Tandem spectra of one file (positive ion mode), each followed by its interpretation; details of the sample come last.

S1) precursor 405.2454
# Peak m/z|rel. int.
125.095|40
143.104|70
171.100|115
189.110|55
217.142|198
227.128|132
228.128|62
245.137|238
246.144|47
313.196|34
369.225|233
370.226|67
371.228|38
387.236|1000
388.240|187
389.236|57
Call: Ion formula probably C20H37O8+. Observed at 4.1 min.
Peaks: 125.095 C8H13O+ | 171.100 C9H15O3+ | 189.110 C9H17O4+ | 217.142 C11H21O4+ | 227.128 C12H19O4+ | 245.137 C12H21O5+ | 369.225 C20H33O6+ (2 H2O lost) | 387.236 C20H35O7+ (H2O lost)

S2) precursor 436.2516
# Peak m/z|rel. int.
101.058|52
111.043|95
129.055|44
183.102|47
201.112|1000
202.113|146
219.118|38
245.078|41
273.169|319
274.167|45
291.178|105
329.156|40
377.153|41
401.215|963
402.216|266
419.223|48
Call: [M+NH4]+ of C20H34O9; best candidate, uncertain: (AA-BD)2 linear, O=C(O)CCCCC(=O)OCCCCOC(=O)CCCCC(=O)OCCCCO. Observed at 4.2 min.
Ranked candidates for C20H34O9 [M+NH4]+: (AA-BD)2 linear, O=C(O)CCCCC(=O)OCCCCOC(=O)CCCCC(=O)OCCCCO: 0.59 | other: 0.41
Peaks: 101.058 C5H9O2+ | 111.043 C6H7O2+ | 129.055 C6H9O3+ | 183.102 C10H15O3+ | 201.112 C10H17O4+ | 273.169 C14H25O5+ | 274.167 C13H24NO5+ | 291.178 C14H27O6+ | 401.215 C20H33O8+ (H2O + NH3 lost) | 419.223 C20H35O9+ (NH3 lost)

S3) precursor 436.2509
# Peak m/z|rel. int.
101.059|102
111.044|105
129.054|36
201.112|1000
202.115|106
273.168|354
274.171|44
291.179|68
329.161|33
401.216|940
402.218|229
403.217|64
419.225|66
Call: [M+NH4]+ of C20H34O9; best candidate, uncertain: (AA-BD)2 linear, O=C(O)CCCCC(=O)OCCCCOC(=O)CCCCC(=O)OCCCCO. Observed at 4.2 min.
Ranked candidates for C20H34O9 [M+NH4]+: (AA-BD)2 linear, O=C(O)CCCCC(=O)OCCCCOC(=O)CCCCC(=O)OCCCCO: 0.60 | other: 0.40
Peaks: 101.059 C5H9O2+ | 111.044 C6H7O2+ | 201.112 C10H17O4+ | 273.168 C14H25O5+ | 291.179 C14H27O6+ | 401.216 C20H33O8+ (H2O + NH3 lost) | 419.225 C20H35O9+ (NH3 lost)

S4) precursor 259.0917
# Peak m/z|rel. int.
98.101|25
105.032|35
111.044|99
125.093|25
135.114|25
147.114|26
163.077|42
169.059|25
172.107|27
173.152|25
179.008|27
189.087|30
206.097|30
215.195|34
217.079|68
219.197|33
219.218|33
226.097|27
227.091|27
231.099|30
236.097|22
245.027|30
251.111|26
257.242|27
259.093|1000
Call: Ion formula probably C13H16NaO4+. Another ion of the same compound would help confirm this. Observed at 4.2 min.

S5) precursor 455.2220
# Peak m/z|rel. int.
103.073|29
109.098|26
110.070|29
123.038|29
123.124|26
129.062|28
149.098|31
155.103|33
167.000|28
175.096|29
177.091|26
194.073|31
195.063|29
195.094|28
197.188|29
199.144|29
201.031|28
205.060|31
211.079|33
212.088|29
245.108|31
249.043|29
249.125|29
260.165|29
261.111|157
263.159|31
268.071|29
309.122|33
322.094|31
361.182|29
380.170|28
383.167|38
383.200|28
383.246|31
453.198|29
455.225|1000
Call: Ion formula probably C21H36NaO9+. Observed at 4.2 min.
Peaks: 103.073 C5H11O2+ | 155.103 C7H16NaO2+ | 175.096 C8H15O4+ | 177.091 C11H13O2+ | 197.188 C13H25O+ | 211.079 C7H15O7+ | 261.111 C13H18NaO4+ | 263.159 C14H24NaO3+ | 383.200 C18H32NaO7+ (C3H4O2 lost) | 455.225 C21H36NaO9+ precursor

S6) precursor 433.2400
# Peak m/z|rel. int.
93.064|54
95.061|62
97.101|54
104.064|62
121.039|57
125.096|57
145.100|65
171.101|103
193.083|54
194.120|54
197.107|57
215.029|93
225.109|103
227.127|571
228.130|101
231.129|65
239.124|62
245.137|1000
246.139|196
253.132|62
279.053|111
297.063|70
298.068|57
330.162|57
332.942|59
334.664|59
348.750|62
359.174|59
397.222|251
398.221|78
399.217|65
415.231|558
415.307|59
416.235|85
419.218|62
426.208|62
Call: Ion formula probably C21H37O9+. Observed at 4.2 min.
Peaks: 97.101 C7H13+ | 125.096 C8H13O+ | 145.100 C11H13+ | 171.101 C9H15O3+ | 193.083 C11H13O3+ | 225.109 C12H17O4+ | 227.127 C12H19O4+ | 239.124 C13H19O4+ | 245.137 C12H21O5+ | 397.222 C21H33O7+ (2 H2O lost) | 415.231 C21H35O8+ (H2O lost)

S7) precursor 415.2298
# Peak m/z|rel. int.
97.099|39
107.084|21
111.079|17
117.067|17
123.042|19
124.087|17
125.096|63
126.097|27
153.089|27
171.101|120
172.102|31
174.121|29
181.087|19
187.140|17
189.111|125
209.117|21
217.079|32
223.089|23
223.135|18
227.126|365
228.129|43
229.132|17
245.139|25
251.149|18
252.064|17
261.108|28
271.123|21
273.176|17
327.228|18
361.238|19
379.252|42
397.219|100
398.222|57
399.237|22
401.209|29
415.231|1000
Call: Ion formula probably C21H35O8+. Another ion of the same compound would help confirm this. Observed at 4.3 min.
Peaks: 97.099 C7H13+ | 107.084 C8H11+ | 111.079 C7H11O+ | 123.042 C7H7O2+ | 125.096 C8H13O+ | 153.089 C9H13O2+ | 171.101 C9H15O3+ | 181.087 C10H13O3+ | 189.111 C9H17O4+ | 209.117 C12H17O3+ | 227.126 C12H19O4+ | 245.139 C12H21O5+ | 251.149 C11H23O6+ | 397.219 C21H33O7+ (H2O lost) | 415.231 C21H35O8+ precursor

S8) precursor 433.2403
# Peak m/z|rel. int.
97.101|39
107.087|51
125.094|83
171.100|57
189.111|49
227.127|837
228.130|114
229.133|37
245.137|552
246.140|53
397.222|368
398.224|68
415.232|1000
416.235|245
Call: Ion formula probably C21H37O9+. Observed at 4.3 min.
Peaks: 125.094 C8H13O+ | 171.100 C9H15O3+ | 189.111 C9H17O4+ | 227.127 C12H19O4+ | 245.137 C12H21O5+ | 397.222 C21H33O7+ (2 H2O lost) | 415.232 C21H35O8+ (H2O lost)

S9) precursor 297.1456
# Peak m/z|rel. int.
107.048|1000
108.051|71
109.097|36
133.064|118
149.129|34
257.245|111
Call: Ion formula probably C19H21O3+. This scan alone may not settle the call. Observed at 4.3 min.
Ranked candidates for C19H20O3 [M+H]+: Platyphyllenone, O=C(C=CCCc1ccc(O)cc1)CCc1ccc(O)cc1: 0.11 | other: 0.89
Peaks: 107.048 C7H7O+ | 133.064 C9H9O+

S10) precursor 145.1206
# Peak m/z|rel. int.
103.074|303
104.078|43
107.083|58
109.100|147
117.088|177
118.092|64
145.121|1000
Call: Ion C8H17O2+, likely [M+H]+ of C8H16O2; structure open. This scan alone may not settle the call. Observed at 4.3 min.
Ranked candidates for C8H16O2 [M+H]+: Valproic acid, CCCC(CCC)C(=O)O: 0.17 | octanoate, CCCCCCCC(=O)O: 0.09 | Methyl heptanoate, CCCCCCC(=O)OC: 0.06 | 2-Ethylhexanoic acid, CCCCC(CC)C(=O)O: 0.05 | 2-Methylheptanoic acid, CCCCCC(C)C(=O)O: 0.05 | other: 0.58
Peaks: 103.074 C5H11O2+ (C3H6 lost) | 109.100 C8H13+ (2 H2O lost) | 145.121 C8H17O2+ precursor

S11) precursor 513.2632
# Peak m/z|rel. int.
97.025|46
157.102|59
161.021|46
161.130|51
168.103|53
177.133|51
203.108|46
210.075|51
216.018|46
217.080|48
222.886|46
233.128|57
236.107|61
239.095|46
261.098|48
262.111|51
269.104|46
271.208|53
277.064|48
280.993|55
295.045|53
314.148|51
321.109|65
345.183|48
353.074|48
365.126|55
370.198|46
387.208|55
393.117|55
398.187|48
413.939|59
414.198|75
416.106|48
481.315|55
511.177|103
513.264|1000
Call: Ion formula probably C24H42NaO10+. Another ion of the same compound would help confirm this. Observed at 4.4 min.

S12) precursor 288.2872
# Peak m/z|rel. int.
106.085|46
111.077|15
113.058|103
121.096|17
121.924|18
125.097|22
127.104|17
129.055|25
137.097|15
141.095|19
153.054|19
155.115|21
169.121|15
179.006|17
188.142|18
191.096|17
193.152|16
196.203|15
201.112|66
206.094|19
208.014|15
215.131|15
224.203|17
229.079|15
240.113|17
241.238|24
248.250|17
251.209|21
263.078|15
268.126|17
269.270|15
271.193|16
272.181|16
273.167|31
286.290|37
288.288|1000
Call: Ion formula probably C17H38NO2+. This scan alone may not settle the call. Observed at 4.5 min.

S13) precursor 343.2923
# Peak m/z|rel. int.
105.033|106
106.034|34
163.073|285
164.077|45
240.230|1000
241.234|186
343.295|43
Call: The ion is C19H39N2O3+. This scan alone may not settle the call. Observed at 4.6 min.
Peaks: 105.033 C7H5O+ | 163.073 C10H11O2+ | 240.230 C15H30NO+ | 343.295 C19H39N2O3+ precursor

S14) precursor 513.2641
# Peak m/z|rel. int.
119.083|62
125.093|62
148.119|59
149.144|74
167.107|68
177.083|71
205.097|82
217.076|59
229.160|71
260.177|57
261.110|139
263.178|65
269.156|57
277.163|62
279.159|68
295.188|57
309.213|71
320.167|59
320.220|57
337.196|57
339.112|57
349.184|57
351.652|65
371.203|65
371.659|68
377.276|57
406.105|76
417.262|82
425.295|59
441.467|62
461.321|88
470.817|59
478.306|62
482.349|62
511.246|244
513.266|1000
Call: The ion is C24H42NaO10+. Another ion of the same compound would help confirm this. Observed at 4.6 min.

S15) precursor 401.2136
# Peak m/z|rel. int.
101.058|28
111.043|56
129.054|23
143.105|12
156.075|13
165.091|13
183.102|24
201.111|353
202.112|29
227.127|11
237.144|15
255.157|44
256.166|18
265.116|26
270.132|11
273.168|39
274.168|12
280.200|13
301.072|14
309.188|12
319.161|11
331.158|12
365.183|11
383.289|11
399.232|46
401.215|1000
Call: Ion formula probably C20H33O8+. Observed at 4.6 min.
Peaks: 101.058 C5H9O2+ | 111.043 C6H7O2+ | 129.054 C6H9O3+ | 183.102 C10H15O3+ | 201.111 C10H17O4+ | 255.157 C14H23O4+ | 273.168 C14H25O5+ | 401.215 C20H33O8+ precursor

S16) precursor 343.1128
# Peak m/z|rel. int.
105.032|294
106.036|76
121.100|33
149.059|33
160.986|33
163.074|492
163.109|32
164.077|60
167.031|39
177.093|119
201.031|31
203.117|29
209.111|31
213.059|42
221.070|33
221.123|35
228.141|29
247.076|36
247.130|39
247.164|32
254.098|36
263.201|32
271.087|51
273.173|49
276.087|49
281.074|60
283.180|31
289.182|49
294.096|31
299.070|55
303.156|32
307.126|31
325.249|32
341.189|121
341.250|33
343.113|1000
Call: Ion formula probably C17H20NaO6+. Another ion of the same compound would help confirm this. Observed at 4.7 min.
Peaks: 121.100 C9H13+ | 149.059 C9H9O2+ | 247.076 C17H11O2+ (H9NaO4 lost) | 281.074 C15H14NaO4+ (C2H6O2 lost) | 343.113 C17H20NaO6+ precursor

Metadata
Organism or sample type: Homo sapiens
Mass spectrometer: maXis
Study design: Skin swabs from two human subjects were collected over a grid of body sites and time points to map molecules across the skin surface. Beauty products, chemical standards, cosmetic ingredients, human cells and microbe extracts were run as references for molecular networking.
Material: skin swab
Dataset: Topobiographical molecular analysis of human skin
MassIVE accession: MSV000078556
